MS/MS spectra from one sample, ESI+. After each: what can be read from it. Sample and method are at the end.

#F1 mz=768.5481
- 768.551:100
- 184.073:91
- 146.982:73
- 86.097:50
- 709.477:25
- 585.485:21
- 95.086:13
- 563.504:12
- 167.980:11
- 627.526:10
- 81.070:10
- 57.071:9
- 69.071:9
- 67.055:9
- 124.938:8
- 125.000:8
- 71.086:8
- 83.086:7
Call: Losses from the precursor: C3H9N to 709.477. Low-mass fragments fit 95.086 C7H11+, 86.097 C5H12N+, 83.086 C6H11+, 81.070 C6H9+, 71.086 C5H11+, 69.071 C5H9+, 67.055 C5H7+. Formula: undetermined. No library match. CE 30.

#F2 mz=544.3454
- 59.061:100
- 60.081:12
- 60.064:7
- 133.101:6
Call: Low-mass fragments fit 133.101 C10H13+, 60.081 C3H10N+, 59.061 C2H7N2+. Formula: undetermined. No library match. CE 30.

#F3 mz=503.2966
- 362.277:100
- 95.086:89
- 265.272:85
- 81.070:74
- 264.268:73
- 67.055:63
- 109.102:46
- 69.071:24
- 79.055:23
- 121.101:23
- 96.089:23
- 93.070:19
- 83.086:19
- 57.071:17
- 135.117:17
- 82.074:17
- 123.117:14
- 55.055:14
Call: Low-mass fragments fit 135.117 C10H15+, 123.117 C9H15+, 121.101 C9H13+, 109.102 C8H13+, 95.086 C7H11+, 93.070 C7H9+, 83.086 C6H11+, 81.070 C6H9+, 79.055 C6H7+, 69.071 C5H9+, 67.055 C5H7+, 57.071 C4H9+, 55.055 C4H7+. Formula: undetermined. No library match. CE 30.

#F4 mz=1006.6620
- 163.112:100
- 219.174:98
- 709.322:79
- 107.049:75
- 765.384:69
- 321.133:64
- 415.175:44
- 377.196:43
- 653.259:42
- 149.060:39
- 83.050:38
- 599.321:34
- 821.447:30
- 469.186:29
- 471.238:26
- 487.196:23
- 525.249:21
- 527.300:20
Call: Ion formula probably C59H92NO12+. CE 30.

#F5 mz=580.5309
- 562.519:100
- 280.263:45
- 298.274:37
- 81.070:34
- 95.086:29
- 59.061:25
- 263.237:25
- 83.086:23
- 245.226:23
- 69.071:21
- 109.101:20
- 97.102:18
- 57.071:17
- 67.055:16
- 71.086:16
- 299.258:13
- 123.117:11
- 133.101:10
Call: Ion formula probably C36H70NO4+. CE 30.

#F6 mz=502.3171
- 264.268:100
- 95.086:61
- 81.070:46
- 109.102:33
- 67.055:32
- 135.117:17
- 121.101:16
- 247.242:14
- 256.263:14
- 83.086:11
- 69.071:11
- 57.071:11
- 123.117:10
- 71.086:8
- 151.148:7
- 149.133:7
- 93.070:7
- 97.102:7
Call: Ion formula probably C29H44NO6+. This ion alone may not settle the call. CE 30.
Peak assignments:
151.148 = C11H19+
149.133 = C11H17+
135.117 = C10H15+
123.117 = C9H15+
121.101 = C9H13+
109.102 = C8H13+
97.102 = C7H13+
95.086 = C7H11+
93.070 = C7H9+
83.086 = C6H11+
81.070 = C6H9+
71.086 = C5H11+
69.071 = C5H9+
67.055 = C5H7+
57.071 = C4H9+

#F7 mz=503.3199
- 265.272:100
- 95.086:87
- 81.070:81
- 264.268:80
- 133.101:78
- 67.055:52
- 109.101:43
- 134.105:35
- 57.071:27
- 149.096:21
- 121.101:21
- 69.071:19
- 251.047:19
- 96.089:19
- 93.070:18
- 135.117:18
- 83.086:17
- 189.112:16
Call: Low-mass fragments fit 149.096 C10H13O+, 133.101 C10H13+, 121.101 C9H13+, 109.101 C8H13+, 95.086 C7H11+, 93.070 C7H9+, 83.086 C6H11+, 81.070 C6H9+, 69.071 C5H9+, 67.055 C5H7+, 57.071 C4H9+. Formula: undetermined. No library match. CE 30.

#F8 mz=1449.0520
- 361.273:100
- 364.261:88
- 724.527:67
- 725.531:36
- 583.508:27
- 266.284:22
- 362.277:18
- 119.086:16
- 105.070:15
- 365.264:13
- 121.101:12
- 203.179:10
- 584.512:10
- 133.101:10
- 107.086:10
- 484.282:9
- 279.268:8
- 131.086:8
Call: Low-mass fragments fit 133.101 C10H13+, 131.086 C10H11+, 121.101 C9H13+, 119.086 C9H11+, 107.086 C8H11+, 105.070 C8H9+. Formula: undetermined. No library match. CE 30.

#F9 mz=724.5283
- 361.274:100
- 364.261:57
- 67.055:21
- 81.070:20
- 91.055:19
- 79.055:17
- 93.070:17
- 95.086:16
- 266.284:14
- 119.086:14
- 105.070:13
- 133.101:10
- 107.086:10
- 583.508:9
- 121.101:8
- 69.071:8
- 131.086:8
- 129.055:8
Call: Composition C41H75NO7P+; not identified further. Class: Glycerophospholipids. CE 30.
Peak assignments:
364.261 = C22H36O4+•
266.284 = C18H36N+
133.101 = C10H13+
131.086 = C10H11+
129.055 = C6H9O3+
121.101 = C9H13+
119.086 = C9H11+
107.086 = C8H11+
105.070 = C8H9+
95.086 = C7H11+
93.070 = C7H9+
91.055 = C7H7+
81.070 = C6H9+
79.055 = C6H7+
69.071 = C5H9+
67.055 = C5H7+

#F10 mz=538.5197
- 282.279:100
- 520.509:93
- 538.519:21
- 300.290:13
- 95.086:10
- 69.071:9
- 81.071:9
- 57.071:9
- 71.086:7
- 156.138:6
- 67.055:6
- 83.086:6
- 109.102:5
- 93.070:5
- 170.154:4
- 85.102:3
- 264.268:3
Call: Composition C34H68NO3+; not identified further. CE 30.

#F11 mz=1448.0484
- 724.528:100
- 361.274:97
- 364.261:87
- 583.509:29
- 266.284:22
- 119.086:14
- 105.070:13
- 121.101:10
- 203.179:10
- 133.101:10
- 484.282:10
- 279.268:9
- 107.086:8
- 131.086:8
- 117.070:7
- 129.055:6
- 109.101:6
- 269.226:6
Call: Composition C82H149N2O14P2+; not identified further. This ion alone may not settle the call. CE 30.

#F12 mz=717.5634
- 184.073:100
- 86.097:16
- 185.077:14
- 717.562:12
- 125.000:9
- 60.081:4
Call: [M+H]+ of PC O-32:2, C40H78NO7P. What was isolated is the M+1 isotope of that ion. CE 30.

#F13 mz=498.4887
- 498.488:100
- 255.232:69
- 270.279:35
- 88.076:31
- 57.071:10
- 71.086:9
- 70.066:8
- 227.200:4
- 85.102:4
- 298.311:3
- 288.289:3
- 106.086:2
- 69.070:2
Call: Likely formula C31H63NO3 ([M+H]+, ion C31H64NO3+). CE 30.

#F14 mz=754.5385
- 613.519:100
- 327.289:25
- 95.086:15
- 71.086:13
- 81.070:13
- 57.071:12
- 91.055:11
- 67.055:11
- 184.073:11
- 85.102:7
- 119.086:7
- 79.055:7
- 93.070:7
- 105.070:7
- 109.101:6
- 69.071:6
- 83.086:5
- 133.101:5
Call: Composition C42H77NO8P+; not identified further. CE 30.

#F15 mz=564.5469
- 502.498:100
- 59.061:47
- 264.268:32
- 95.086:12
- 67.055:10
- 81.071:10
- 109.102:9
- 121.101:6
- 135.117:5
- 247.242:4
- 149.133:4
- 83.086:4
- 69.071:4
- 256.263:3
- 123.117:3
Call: Low-mass fragments fit 121.101 C9H13+, 109.102 C8H13+, 95.086 C7H11+, 81.071 C6H9+, 67.055 C5H7+, 59.061 C2H7N2+. Formula: undetermined. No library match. CE 30.

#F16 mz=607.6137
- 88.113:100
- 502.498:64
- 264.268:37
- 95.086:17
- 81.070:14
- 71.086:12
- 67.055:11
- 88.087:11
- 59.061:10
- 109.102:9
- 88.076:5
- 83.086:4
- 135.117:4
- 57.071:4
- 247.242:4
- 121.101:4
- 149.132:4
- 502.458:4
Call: Low-mass fragments fit 109.102 C8H13+, 95.086 C7H11+, 88.113 C5H14N+, 88.087 C3H10N3+, 88.076 C4H10NO+, 81.070 C6H9+, 71.086 C5H11+, 67.055 C5H7+, 59.061 C2H7N2+. Formula: undetermined. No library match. CE 30.

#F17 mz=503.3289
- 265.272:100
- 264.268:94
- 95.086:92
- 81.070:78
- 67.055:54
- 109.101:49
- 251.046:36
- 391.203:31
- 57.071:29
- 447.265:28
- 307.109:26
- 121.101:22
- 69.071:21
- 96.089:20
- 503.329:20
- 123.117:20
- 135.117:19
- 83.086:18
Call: Low-mass fragments fit 135.117 C10H15+, 123.117 C9H15+, 121.101 C9H13+, 109.101 C8H13+, 95.086 C7H11+, 83.086 C6H11+, 81.070 C6H9+, 69.071 C5H9+, 67.055 C5H7+, 57.071 C4H9+. Formula: undetermined. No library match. CE 30.

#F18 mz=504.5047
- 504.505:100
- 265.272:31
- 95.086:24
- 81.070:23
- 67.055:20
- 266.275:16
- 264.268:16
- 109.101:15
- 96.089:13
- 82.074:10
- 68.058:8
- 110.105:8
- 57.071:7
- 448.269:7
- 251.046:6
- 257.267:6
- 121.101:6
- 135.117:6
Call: Low-mass fragments fit 135.117 C10H15+, 121.101 C9H13+, 109.101 C8H13+, 95.086 C7H11+, 81.070 C6H9+, 67.055 C5H7+. Formula: undetermined. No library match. CE 30.

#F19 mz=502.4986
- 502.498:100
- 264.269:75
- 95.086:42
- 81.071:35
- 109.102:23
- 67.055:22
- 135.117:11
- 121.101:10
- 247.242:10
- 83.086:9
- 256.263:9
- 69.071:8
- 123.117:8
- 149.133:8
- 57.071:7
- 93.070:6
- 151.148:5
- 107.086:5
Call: Ion formula probably C34H64NO+. CE 30.
Candidates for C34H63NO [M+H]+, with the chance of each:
CCC=CCC=CCC=CCCCCCCCCNC(=O)CCCCCCCCCCCCCCC (in silico): 0.20
other: 0.80
Peak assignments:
502.498 = C34H64NO+ (precursor)
264.269 = C18H34N+
247.242 = C18H31+
151.148 = C11H19+
149.133 = C11H17+
135.117 = C10H15+
123.117 = C9H15+
121.101 = C9H13+
109.102 = C8H13+
107.086 = C8H11+
95.086 = C7H11+
93.070 = C7H9+
83.086 = C6H11+
81.071 = C6H9+
69.071 = C5H9+
67.055 = C5H7+
57.071 = C4H9+

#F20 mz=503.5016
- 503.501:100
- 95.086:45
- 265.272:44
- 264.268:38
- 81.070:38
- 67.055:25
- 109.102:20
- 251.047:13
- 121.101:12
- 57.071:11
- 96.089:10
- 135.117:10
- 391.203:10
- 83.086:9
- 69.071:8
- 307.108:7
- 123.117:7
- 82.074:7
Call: Low-mass fragments fit 135.117 C10H15+, 123.117 C9H15+, 121.101 C9H13+, 109.102 C8H13+, 95.086 C7H11+, 83.086 C6H11+, 81.070 C6H9+, 69.071 C5H9+, 67.055 C5H7+, 57.071 C4H9+. Formula: undetermined. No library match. CE 30.

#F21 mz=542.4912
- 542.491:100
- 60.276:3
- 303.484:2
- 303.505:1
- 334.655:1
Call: Composition C34H65NNaO2+; not identified further. This ion alone may not settle the call. CE 30.

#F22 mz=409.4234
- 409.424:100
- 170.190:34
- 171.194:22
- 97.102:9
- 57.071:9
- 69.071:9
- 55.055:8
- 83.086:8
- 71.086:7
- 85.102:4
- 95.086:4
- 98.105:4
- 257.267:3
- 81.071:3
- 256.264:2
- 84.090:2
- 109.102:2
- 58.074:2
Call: Likely formula C27H53NO ([M+H]+, ion C27H54NO+). What was isolated is the M+1 isotope of that ion. CE 30.

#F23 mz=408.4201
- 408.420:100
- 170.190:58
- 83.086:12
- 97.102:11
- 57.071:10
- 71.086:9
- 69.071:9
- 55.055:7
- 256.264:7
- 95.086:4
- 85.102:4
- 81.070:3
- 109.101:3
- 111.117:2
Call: Tentatively N-nonyloctadec-9-enamide, CCCCCCCCC=CCCCCCCCC(=O)NCCCCCCCCC or a related isomer (C27H53NO, [M+H]+). CE 30.
Peak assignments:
408.420 = C27H54NO+ (precursor)
256.264 = C16H34NO+
170.190 = C11H24N+
111.117 = C8H15+
109.101 = C8H13+
97.102 = C7H13+
95.086 = C7H11+
85.102 = C6H13+
83.086 = C6H11+
81.070 = C6H9+
71.086 = C5H11+
69.071 = C5H9+
57.071 = C4H9+
55.055 = C4H7+

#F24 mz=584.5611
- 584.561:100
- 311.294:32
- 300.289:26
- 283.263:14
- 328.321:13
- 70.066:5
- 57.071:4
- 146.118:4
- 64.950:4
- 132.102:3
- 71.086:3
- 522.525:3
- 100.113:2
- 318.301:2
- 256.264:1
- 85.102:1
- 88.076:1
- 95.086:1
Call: Ion formula probably C36H74NO4+. CE 30.

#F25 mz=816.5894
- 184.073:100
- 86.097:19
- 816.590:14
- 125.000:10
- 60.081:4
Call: Ion formula probably C46H84NNaO7P+. Class: Glycerophospholipids. CE 30.
Peak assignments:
816.590 = C46H84NNaO7P+ (precursor)
86.097 = C5H12N+
60.081 = C3H10N+
